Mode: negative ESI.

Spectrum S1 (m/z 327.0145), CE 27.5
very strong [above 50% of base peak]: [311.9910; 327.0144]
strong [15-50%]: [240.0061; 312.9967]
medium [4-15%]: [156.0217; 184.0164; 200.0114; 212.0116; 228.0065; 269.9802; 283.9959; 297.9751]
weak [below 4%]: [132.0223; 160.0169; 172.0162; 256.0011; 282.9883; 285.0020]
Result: [M-H]- of C16H8O8; a weak lead is COc1c(O)cc2c(=O)oc3c4c(cc5c(=O)oc1c2c35)OCO4 or something close to it.
Possible structures for C16H8O8 [M-H]- (probability): COc1c(O)cc2c(=O)oc3c4c(cc5c(=O)oc1c2c35)OCO4: 24%; COc1cc2c(=O)oc3c4c(cc5c(=O)oc(c1O)c2c35)OCO4: 11%; COc1c(O)cc2c(=O)oc3cc4c(c5c(=O)oc1c2c35)OCO4: 8%; none of these: 57%

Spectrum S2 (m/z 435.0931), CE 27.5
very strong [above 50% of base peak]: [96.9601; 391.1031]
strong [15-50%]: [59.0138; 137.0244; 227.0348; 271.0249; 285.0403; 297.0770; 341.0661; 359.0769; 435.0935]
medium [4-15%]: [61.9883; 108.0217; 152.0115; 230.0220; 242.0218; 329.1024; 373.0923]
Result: Neutral losses: CO2 to 391.1031. Fragment formulas: 391.1031 C19H19O9-, 341.0661 C18H13O7-, 285.0403 C15H9O6-. The ion is C20H19O11-.

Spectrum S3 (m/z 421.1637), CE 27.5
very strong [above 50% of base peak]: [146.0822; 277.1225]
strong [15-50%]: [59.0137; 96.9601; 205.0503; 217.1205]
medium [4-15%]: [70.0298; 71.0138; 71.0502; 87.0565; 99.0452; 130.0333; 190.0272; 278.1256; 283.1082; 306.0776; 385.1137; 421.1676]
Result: Likely formula C17H30N2O8S ([M-H]-, ion C17H29N2O8S-).
Possible structures for C17H30N2O8S [M-H]- (probability): COC(=O)CC(SCCNC(=O)CCNC(=O)C(O)C(C)(C)CO)C(=O)OC: 8%; CC(C)(CO)C(O)C(=O)NCCC(=O)NCCSC(=O)CC(O)CCC(=O)O: 4%; none of these: 88%

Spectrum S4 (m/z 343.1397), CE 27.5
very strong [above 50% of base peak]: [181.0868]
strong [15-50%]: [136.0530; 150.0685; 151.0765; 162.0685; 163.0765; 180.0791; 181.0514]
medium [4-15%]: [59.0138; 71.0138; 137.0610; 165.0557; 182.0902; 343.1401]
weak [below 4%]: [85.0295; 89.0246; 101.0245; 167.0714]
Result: Neutral losses: C6H10O5 to 181.0868, C6H12O6 to 163.0765. [M-H]- of C16H24O8; a weak lead is Cc1cc(OC2OC(CO)C(O)C(O)C2O)c(C(C)CO)cc1O or something close to it.
Possible structures for C16H24O8 [M-H]- (probability): Cc1cc(OC2OC(CO)C(O)C(O)C2O)c(C(C)CO)cc1O: 26%; none of these: 74%

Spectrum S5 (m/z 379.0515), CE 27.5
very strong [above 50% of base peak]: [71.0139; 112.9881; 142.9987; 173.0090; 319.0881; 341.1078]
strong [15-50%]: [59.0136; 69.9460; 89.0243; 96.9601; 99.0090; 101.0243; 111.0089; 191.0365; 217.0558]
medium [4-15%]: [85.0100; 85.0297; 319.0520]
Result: Low-mass fragments fit 142.9987 C5H3O5-, 99.0090 C4H3O3-, 89.0243 C3H5O3-, 71.0139 C3H3O2-, 59.0136 C2H3O2-. Possible markers: 89.0243 (lactate).

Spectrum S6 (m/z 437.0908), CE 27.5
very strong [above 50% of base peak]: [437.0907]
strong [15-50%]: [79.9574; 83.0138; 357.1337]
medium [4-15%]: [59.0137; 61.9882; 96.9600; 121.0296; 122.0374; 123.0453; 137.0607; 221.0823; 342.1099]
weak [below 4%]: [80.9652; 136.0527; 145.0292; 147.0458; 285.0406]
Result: Neutral losses: SO3 to 357.1337. Main product ions: 357.1337 C20H21O6-, 137.0607 C8H9O2-, 121.0296 C7H5O2-, 83.0138 C4H3O2-. Ion formula probably C20H21O9S-.

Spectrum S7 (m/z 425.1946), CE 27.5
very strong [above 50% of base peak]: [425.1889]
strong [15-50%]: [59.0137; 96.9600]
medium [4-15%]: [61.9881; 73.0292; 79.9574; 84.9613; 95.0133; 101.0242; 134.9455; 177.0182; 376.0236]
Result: Low-mass fragments fit 101.0242 C4H5O3-, 73.0292 C3H5O2-, 59.0137 C2H3O2-.

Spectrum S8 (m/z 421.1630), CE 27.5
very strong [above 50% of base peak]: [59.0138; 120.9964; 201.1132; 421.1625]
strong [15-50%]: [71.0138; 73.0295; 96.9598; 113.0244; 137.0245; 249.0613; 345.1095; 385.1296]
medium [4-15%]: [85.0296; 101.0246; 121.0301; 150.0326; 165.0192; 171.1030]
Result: Low-mass fragments fit 171.1030 C9H15O3-, 113.0244 C5H5O3-, 73.0295 C3H5O2-, 71.0138 C3H3O2-, 59.0138 C2H3O2-. Possible markers: 113.0244 (hexuronic acid or hexose fragment).

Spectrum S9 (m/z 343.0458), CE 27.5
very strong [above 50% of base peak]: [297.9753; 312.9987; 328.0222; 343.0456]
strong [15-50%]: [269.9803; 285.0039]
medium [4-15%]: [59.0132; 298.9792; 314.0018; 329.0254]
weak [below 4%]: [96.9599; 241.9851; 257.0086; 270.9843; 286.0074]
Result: Tentatively COc1cc2c(=O)oc3c(OC)c(O)cc4c(=O)oc(c1OC)c2c34 (C17H12O8, [M-H]-).
Possible structures for C17H12O8 [M-H]- (probability): COc1cc2c(=O)oc3c(OC)c(O)cc4c(=O)oc(c1OC)c2c34: 60%; COc1cc2oc(=O)c3c(OC)c(O)cc4oc(=O)c(c1OC)c2c43: 6%; COc1c(OC)c2oc(=O)c3cc(O)c(O)c4oc(=O)c(c1C)c2c43: 5%; COc1cc2c(=O)oc3c(OC)c(OC)cc4c(=O)oc(c1O)c2c34: 3%; none of these: 26%

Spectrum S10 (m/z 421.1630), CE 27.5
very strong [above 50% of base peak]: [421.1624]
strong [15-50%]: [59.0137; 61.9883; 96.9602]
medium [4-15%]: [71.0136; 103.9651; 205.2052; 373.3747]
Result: Low-mass fragments fit 71.0136 C3H3O2-, 59.0137 C2H3O2-.

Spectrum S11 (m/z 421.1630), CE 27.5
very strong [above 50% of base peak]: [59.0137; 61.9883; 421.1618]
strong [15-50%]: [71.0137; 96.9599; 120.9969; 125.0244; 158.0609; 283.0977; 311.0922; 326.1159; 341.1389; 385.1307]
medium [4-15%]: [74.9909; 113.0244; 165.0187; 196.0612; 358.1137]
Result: Low-mass fragments fit 125.0244 C6H5O3-, 113.0244 C5H5O3-, 71.0137 C3H3O2-, 59.0137 C2H3O2-.

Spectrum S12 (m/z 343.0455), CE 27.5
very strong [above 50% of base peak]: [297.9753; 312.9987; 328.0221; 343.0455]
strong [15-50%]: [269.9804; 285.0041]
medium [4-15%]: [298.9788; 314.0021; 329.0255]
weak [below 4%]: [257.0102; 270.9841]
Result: Tentatively COc1cc2c(=O)oc3c(OC)c(O)cc4c(=O)oc(c1OC)c2c34 (C17H12O8, [M-H]-).
Possible structures for C17H12O8 [M-H]- (probability): COc1cc2c(=O)oc3c(OC)c(O)cc4c(=O)oc(c1OC)c2c34: 60%; COc1cc2oc(=O)c3c(OC)c(O)cc4oc(=O)c(c1OC)c2c43: 6%; COc1c(OC)c2oc(=O)c3cc(O)c(O)c4oc(=O)c(c1C)c2c43: 5%; COc1cc2c(=O)oc3c(OC)c(OC)cc4c(=O)oc(c1O)c2c34: 3%; none of these: 26%

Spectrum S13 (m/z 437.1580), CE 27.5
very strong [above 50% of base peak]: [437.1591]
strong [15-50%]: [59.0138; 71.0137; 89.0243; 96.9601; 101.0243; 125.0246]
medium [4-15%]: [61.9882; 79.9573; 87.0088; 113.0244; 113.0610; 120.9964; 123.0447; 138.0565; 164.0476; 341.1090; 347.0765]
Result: Low-mass fragments fit 125.0246 C6H5O3-, 101.0243 C4H5O3-, 89.0243 C3H5O3-, 71.0137 C3H3O2-, 59.0138 C2H3O2-. Possible markers: 89.0243 (lactate). Tentative formulas, best first: C21H29N2O4S2- 0.73.

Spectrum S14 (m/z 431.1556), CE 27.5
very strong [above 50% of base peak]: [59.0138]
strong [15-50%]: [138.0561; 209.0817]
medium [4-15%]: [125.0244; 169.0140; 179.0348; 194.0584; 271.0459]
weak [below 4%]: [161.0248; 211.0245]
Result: Assigned ions: 271.0459 C11H11O8-, 209.0817 C11H13O4-, 179.0348 C9H7O4-, 169.0140 C7H5O5-, 125.0244 C6H5O3-, 59.0138 C2H3O2-. Likely Syringin, COc1cc(C=CCO)cc(OC)c1OC1OC(CO)C(O)C(O)C1O or a close isomer (C17H24O9, [M+CH3COO]-). Likely class: Organooxygen compounds.
Possible structures for C17H24O9 [M+CH3COO]- (probability): Syringin, COc1cc(C=CCO)cc(OC)c1OC1OC(CO)C(O)C(O)C1O: 70%; COc1ccc(C=CCO)c(OC)c1OC1OC(CO)C(O)C(O)C1O: 5%; COc1cc(C=CCO)c(OC)c(OC2OC(CO)C(O)C(O)C2O)c1: 4%; none of these: 21%

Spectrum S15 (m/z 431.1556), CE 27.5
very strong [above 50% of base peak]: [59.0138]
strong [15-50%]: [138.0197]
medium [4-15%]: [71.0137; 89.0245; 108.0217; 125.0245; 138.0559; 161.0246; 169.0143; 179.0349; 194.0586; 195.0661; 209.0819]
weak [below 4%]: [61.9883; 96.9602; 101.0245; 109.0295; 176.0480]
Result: [M+CH3COO]- of C17H24O9; a weak lead is Syringin, COc1cc(C=CCO)cc(OC)c1OC1OC(CO)C(O)C(O)C1O or something close to it. Likely class: Organooxygen compounds.
Possible structures for C17H24O9 [M+CH3COO]- (probability): Syringin, COc1cc(C=CCO)cc(OC)c1OC1OC(CO)C(O)C(O)C1O: 67%; COc1ccc(C=CCO)c(OC)c1OC1OC(CO)C(O)C(O)C1O: 5%; COc1cc(C=CCO)c(OC)c(OC2OC(CO)C(O)C(O)C2O)c1: 4%; none of these: 24%

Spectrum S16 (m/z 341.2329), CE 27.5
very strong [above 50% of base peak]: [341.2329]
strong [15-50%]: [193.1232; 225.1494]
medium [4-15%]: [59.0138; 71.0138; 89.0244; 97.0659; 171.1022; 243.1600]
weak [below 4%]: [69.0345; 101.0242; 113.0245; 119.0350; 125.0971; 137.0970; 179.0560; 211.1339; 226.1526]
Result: A weak lead: FA 18:2;O3 methyl ester, C19H34O5, [M-H]-.

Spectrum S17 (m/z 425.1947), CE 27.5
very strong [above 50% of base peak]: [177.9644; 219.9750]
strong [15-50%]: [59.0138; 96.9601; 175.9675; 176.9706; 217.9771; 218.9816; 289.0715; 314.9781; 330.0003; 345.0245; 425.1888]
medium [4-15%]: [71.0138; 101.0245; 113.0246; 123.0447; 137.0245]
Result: Low-mass fragments fit 113.0246 C5H5O3-, 101.0245 C4H5O3-, 71.0138 C3H3O2-, 59.0138 C2H3O2-.

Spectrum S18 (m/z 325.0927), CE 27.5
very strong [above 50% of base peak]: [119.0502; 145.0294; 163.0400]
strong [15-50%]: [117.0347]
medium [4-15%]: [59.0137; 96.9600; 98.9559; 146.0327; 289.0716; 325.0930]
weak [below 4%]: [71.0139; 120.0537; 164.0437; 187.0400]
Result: Neutral losses: C6H10O5 to 163.0400, C6H12O6 to 145.0294. [M-H]- of C15H18O8; a weak lead is O=C(C=Cc1ccc(O)cc1)OC1C(O)OC(CO)C(O)C1O or something close to it. Likely class: Cinnamic acids and derivatives.
Possible structures for C15H18O8 [M-H]- (probability): O=C(C=Cc1ccc(O)cc1)OC1C(O)OC(CO)C(O)C1O: 21%; O=C(C=Cc1ccc(O)cc1)OC1C(CO)OC(O)C(O)C1O: 3%; none of these: 76%

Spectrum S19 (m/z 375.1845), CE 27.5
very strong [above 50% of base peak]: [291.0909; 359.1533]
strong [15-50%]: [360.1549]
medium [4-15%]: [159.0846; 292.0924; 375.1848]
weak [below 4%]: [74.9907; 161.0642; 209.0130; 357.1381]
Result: Tentative formulas, best first: C20H28N2O3P- 0.46; C21H28ClN2O2- 0.11.

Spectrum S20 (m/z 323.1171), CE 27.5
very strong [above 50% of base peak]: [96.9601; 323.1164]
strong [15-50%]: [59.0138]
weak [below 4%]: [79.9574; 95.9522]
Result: Low-mass fragments fit 59.0138 C2H3O2-. Tentative formulas, best first: C13H23O7S- 0.89.

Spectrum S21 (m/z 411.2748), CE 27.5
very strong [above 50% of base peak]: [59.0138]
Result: Ion formula probably C23H39O6-.

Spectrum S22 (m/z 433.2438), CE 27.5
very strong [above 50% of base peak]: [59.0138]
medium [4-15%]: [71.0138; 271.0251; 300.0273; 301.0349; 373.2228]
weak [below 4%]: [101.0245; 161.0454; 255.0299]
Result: Peaks explained: 373.2228 C19H33O7-, 71.0138 C3H3O2-, 59.0138 C2H3O2-. Ion formula probably C21H37O9-.

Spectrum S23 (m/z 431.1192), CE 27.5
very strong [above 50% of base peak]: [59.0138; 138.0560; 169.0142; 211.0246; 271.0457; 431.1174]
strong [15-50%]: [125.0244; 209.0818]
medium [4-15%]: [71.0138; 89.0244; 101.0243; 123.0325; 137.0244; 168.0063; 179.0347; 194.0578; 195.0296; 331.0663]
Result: Low-mass fragments fit 138.0560 C7H8NO2-, 125.0244 C6H5O3-, 89.0244 C3H5O3-, 71.0138 C3H3O2-, 59.0138 C2H3O2-.

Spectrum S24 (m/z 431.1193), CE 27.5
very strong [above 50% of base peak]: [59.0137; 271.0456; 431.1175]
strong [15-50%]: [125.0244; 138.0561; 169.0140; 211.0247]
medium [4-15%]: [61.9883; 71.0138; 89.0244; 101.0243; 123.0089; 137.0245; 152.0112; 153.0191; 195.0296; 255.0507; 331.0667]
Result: Low-mass fragments fit 138.0561 C7H8NO2-, 125.0244 C6H5O3-, 89.0244 C3H5O3-, 71.0138 C3H3O2-, 59.0137 C2H3O2-. Possible markers: 89.0244 (lactate).

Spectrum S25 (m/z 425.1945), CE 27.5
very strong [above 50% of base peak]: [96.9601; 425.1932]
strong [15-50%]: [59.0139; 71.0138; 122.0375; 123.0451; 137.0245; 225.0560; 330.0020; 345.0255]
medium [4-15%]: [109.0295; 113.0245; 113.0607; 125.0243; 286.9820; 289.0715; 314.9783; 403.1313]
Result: Low-mass fragments fit 123.0451 C7H7O2-, 113.0607 C6H9O2-, 109.0295 C6H5O2-, 71.0138 C3H3O2-, 59.0139 C2H3O2-.

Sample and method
Organism listed for the study: Camellia sinensis
Instrument: Q Exactive
Project: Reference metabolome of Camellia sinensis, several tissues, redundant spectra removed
